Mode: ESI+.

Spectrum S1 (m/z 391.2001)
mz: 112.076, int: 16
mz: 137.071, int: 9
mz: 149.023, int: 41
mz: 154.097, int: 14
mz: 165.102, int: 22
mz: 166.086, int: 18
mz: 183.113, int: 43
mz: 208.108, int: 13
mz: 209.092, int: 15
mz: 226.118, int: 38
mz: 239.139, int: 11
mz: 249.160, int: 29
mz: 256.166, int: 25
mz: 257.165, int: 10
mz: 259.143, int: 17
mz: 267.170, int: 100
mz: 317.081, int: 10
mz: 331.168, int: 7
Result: Small ions: 165.102 C9H13N2O+, 154.097 C7H12N3O+, 112.076 C6H10NO+. No confident formula. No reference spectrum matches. RT 185 s.

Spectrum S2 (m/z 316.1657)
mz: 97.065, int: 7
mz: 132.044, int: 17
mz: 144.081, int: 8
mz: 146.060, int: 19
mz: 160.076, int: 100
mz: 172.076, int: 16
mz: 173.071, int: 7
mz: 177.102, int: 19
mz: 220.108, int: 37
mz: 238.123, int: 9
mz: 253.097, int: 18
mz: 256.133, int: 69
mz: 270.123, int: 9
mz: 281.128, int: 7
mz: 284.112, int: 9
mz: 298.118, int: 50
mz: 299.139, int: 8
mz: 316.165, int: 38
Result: Peaks explained: 256.133 C16H18NO2+, 253.097 C15H13N2O2+, 220.108 C11H14N3O2+, 177.102 C10H13N2O+, 160.076 C10H10NO+, 146.060 C9H8NO+. Tentative composition C17H22N3O3+. Estimated probability 0.61. RT 190 s.

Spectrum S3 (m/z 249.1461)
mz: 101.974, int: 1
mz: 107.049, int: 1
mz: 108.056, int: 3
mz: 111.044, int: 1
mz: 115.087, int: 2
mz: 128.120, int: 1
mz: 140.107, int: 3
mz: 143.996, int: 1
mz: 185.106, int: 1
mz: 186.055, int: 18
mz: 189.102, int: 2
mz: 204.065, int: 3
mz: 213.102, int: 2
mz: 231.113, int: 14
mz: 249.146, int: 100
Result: Small ions: 140.107 C8H14NO+, 115.087 C5H11N2O+, 108.056 C5H6N3+. No confident formula. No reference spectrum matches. RT 195 s.

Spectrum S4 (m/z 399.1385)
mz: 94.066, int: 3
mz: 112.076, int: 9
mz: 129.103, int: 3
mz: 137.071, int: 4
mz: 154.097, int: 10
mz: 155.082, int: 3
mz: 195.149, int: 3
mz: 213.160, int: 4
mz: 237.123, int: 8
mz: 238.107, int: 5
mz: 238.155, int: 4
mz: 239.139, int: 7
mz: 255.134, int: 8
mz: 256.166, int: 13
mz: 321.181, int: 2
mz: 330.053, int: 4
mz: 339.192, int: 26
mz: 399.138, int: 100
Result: Small ions: 154.097 C7H12N3O+, 137.071 C7H9N2O+, 112.076 C6H10NO+. No confident formula. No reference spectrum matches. RT 196 s.

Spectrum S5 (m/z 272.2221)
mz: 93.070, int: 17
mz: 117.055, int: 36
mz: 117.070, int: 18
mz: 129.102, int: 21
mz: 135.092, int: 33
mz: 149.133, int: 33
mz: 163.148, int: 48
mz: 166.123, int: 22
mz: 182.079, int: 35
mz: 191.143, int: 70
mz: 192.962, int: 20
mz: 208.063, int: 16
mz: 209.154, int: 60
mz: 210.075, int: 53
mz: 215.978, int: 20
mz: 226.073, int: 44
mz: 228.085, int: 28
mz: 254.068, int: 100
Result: Main product ions: 209.154 C13H21O2+, 191.143 C13H19O+, 163.148 C12H19+. The ion is C15H30NO3+. RT 199 s.

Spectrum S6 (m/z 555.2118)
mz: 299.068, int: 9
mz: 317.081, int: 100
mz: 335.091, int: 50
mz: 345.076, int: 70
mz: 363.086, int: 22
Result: Tentative formulas, best first: C24H35N4O9S+ (91% of fragment height). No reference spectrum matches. RT 199 s.

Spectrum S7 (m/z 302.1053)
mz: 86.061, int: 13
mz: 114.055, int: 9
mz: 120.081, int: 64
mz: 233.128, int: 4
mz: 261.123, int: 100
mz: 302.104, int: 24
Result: Tentative composition C12H17N5NaOS+. This ion alone may not settle the call. RT 200 s.

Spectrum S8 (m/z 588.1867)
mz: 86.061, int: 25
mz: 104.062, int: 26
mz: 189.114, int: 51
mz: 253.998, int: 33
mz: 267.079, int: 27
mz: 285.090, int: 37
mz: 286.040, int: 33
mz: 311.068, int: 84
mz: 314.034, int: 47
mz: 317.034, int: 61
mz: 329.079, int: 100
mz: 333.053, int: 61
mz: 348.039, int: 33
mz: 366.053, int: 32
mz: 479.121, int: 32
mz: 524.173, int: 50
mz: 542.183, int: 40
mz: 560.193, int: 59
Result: Mass differences fit CO to 560.193, CH2O2 to 542.183. Small ions: 86.061 C4H8NO+. No confident formula. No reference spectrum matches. RT 200 s.

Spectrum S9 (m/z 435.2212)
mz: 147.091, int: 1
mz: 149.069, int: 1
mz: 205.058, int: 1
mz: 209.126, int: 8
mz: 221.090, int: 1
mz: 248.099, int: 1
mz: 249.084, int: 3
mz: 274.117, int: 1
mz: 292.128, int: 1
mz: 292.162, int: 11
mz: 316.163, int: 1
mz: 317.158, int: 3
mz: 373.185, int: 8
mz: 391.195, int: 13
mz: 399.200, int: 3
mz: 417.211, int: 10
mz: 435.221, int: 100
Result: Mass differences fit H2O to 417.211, 2 H2O to 399.200. Assigned ions: 417.211 C19H30N4NaO5+, 391.195 C17H28N4NaO5+, 373.185 C17H26N4NaO4+, 317.158 C14H22N4NaO3+, 292.162 C13H23N3NaO3+, 209.126 C9H18N2NaO2+. Tentative composition C19H32N4NaO6+. Estimated probability 0.76. RT 201 s.

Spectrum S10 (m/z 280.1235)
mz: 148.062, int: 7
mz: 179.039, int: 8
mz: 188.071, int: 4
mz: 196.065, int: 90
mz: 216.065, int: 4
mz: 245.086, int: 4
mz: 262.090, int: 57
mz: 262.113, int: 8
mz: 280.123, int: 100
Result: C12H18N5OS+; most likely C12H17N5OS as [M+H]+. No structure assigned. Estimated probability 0.88. RT 203 s.
Candidates for C12H17N5OS [M+H]+, with the chance of each: CSc1nc(NCC=C(C)CO)c2c(ncn2C)n1: 0.19; CSc1nc(NCC=C(C)CO)c2ncn(C)c2n1 (in silico): 0.06; CSc1nc(N(C)CC=C(C)CO)c2[nH]cnc2n1 (in silico): 0.04; something else: 0.71

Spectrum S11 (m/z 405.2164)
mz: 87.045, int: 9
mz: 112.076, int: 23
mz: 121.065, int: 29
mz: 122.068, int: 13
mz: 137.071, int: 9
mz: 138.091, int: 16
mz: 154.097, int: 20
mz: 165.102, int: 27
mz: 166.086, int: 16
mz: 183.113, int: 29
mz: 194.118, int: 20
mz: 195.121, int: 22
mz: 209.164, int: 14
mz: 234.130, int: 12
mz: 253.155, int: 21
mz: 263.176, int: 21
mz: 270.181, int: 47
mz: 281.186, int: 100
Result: Small ions: 165.102 C9H13N2O+, 121.065 C8H9O+, 112.076 C6H10NO+. Tentative formulas, best first: C17H33N4O5S+ (93% of fragment height). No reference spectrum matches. RT 207 s.

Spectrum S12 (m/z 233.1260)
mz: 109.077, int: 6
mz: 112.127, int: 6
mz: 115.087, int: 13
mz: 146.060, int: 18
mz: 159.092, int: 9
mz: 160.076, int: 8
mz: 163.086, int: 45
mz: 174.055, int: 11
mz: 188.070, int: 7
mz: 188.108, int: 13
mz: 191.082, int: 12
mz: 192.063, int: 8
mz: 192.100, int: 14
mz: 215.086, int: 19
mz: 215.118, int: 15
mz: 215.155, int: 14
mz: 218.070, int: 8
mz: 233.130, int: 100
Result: Tentative composition C11H18N2NaO2+. This ion alone may not settle the call. RT 213 s.

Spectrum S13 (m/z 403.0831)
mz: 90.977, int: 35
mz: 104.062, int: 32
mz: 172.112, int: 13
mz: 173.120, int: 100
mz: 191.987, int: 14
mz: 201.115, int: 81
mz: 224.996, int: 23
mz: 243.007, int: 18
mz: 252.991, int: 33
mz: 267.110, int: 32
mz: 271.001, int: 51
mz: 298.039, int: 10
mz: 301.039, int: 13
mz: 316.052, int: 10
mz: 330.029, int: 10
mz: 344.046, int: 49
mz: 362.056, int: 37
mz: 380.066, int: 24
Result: Small ions: 172.112 C12H14N+. Tentative formulas, best first: C14H20N4O6PS+ (89% of fragment height). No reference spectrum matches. RT 217 s.

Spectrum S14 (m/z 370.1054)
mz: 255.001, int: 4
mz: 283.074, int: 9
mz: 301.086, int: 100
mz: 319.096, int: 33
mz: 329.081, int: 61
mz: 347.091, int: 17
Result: Tentative formulas, best first: C15H20N3O6S+ (77% of fragment height). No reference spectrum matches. RT 217 s.

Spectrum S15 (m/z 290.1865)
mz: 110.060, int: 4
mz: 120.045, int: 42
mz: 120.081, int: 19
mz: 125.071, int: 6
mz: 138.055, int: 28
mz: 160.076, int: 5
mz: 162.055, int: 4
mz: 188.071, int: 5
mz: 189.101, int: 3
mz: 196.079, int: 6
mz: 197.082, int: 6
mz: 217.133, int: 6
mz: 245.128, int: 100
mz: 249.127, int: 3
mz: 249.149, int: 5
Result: Mass differences fit C2H7N to 245.128. Assigned ions: 245.128 C14H17N2O2+, 138.055 C7H8NO2+, 120.081 C8H10N+, 120.045 C7H6NO+. Tentative composition C16H24N3O2+. Estimated probability 0.80. RT 218 s.

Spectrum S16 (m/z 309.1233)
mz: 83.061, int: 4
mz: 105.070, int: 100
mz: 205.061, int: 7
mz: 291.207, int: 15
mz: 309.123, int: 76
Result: Assigned ions: 205.061 C10H9N2O3+, 105.070 C8H9+, 83.061 C4H7N2+. Tentative composition C18H17N2O3+. Estimated probability 0.58. RT 219 s.

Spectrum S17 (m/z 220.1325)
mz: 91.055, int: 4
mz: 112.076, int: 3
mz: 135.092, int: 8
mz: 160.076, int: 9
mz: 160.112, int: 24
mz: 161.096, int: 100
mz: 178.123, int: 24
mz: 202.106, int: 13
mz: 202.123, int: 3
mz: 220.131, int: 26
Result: Mass differences fit C2H2O to 178.123, C2H4O2 to 160.112. Main product ions: 178.123 C11H16NO+, 161.096 C11H13O+, 160.112 C11H14N+, 160.076 C10H10NO+. Tentative composition C13H18NO2+. Estimated probability 0.68. RT 222 s.

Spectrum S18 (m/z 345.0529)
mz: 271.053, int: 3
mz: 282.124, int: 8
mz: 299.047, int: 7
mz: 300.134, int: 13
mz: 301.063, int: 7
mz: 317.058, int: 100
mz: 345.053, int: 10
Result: Mass differences fit CO to 317.058. Tentative formulas, best first: C18H14ClO5+ (52% of fragment height). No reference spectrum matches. RT 228 s.

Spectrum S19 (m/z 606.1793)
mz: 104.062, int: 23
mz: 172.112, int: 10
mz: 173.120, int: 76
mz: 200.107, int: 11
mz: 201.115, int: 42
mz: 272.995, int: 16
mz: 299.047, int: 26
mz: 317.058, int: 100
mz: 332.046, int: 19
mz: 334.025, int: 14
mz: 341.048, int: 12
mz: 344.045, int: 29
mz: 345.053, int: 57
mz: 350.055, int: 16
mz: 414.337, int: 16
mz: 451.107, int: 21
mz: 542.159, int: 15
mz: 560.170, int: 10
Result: Small ions: 172.112 C12H14N+. No confident formula. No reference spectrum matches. RT 230 s.

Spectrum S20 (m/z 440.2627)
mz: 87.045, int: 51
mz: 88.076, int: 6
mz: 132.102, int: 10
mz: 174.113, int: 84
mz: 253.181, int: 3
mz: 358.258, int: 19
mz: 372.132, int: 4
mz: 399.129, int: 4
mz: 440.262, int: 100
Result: Tentative composition C21H39NNaO7+. This ion alone may not settle the call. Estimated probability 0.72. RT 235 s.

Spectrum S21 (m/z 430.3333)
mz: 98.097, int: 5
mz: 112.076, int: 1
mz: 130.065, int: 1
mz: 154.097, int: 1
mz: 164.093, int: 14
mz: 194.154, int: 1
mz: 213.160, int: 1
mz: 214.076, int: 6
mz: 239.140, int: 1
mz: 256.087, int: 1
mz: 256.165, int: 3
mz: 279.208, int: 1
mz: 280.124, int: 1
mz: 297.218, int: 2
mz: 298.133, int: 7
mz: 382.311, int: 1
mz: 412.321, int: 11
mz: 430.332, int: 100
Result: Small ions: 164.093 C7H10N5+, 130.065 C9H8N+, 98.097 C6H12N+. No confident formula. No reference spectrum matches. RT 235 s.

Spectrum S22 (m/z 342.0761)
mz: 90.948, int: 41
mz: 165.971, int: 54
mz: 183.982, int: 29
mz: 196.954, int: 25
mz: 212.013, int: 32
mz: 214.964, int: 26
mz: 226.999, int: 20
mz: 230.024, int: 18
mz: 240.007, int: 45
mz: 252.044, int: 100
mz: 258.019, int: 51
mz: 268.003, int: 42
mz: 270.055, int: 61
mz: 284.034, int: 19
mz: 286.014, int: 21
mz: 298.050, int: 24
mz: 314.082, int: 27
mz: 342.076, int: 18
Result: Reads as iron adduct ion (FeC14H22O6+). This scan alone may not settle the call. Estimated probability 0.86. RT 236 s.

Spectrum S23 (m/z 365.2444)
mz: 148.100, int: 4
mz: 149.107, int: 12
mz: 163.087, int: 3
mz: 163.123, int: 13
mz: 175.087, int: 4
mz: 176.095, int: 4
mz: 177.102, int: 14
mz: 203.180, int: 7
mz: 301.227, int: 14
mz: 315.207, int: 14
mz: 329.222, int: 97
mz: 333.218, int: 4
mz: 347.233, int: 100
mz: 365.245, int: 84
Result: Tentative formulas, best first: C20H33N2O4+ (87% of fragment height). Top candidate: [M+H]+ of C20H32N2O4. Under C20H33N2O4+: fragment formulas: 347.233 C20H31N2O3+, 329.222 C20H29N2O2+. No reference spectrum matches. RT 237 s.

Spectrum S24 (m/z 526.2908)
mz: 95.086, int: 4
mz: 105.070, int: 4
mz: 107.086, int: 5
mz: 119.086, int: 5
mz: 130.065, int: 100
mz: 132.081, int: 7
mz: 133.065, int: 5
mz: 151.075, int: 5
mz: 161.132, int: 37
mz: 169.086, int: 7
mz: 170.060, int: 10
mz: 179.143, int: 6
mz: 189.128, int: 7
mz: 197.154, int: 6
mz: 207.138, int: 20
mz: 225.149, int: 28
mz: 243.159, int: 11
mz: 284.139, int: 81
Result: Small ions: 161.132 C12H17+, 132.081 C9H10N+, 130.065 C9H8N+. Commonly read as 130.065 (indole methylene), though other structures fit. Tentative formulas, best first: C29H40N3O6+ (100% of fragment height). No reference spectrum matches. RT 240 s.

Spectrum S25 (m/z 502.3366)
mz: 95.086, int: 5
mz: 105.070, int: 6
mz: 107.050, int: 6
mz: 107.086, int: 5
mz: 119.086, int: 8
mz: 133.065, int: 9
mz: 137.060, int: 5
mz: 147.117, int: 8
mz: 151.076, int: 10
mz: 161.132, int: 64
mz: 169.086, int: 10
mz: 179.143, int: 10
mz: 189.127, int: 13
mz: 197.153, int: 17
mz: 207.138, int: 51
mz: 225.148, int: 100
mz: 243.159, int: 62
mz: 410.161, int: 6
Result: Fragments: 243.159 C13H23O4+, 225.148 C13H21O3+, 207.138 C13H19O2+, 197.153 C12H21O2+, 189.127 C13H17O+, 161.132 C12H17+. Tentative composition C26H48NO8+. Estimated probability 0.57. RT 241 s.

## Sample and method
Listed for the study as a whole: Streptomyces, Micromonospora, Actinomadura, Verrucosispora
Acquired on: Q Exactive
Sample metadata: method: Q Exactive, C18, positive mode; extract: ethyl acetate; material: bacterial culture crude extract; medium: medium A1; time: 7 days; strain: PTE-036
Dataset: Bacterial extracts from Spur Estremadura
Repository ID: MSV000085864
